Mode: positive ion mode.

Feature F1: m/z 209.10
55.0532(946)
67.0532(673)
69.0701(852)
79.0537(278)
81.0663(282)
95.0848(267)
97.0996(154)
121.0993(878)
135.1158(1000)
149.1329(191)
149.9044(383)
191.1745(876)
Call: Reads as inorganic or metal-containing ion. This scan alone may not settle the call. Retention 15.2 min.

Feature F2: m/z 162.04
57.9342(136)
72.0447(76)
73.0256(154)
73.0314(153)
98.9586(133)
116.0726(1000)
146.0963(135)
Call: Low-mass fragments fit 72.0447 C3H6NO+. No confident formula. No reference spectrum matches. Retention 15.2 min.

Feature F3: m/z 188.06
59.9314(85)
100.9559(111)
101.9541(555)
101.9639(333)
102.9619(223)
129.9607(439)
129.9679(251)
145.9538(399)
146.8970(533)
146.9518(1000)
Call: Reads as inorganic or metal-containing ion. This scan alone may not settle the call. Retention 15.2 min.

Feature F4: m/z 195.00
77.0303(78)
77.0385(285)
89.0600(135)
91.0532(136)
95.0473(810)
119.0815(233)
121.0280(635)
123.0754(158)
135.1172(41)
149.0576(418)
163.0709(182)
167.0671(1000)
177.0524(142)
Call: Low-mass fragments fit 121.0280 C7H5O2+. No confident formula. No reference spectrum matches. Retention 15.2 min.

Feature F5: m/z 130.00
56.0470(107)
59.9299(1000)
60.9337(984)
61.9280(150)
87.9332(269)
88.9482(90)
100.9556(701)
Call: Reads as inorganic or metal-containing ion. Retention 15.2 min.

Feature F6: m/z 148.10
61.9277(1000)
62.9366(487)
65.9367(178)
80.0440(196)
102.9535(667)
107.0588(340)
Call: Reads as inorganic or metal-containing ion. Retention 15.2 min.

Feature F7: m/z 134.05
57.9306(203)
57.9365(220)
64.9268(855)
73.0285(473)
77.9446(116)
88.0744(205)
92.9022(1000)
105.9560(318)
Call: Reads as inorganic or metal-containing ion. Retention 15.2 min.

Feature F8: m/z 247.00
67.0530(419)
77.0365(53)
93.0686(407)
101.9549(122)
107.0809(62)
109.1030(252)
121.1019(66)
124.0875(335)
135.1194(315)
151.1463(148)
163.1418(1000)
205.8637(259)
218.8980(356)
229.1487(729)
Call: Reads as inorganic or metal-containing ion. This scan alone may not settle the call. Retention 15.2 min.

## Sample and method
Species: Mus musculus
Instrument: ABI Sciex 5600 TripleTOF
Run details: genotype: wild type; material: serum; treatment: untreated control; chromatography: Reversed phase; ACQUITY UPLC BEH C18 (100 x 2.1mm,1.7um)
Project: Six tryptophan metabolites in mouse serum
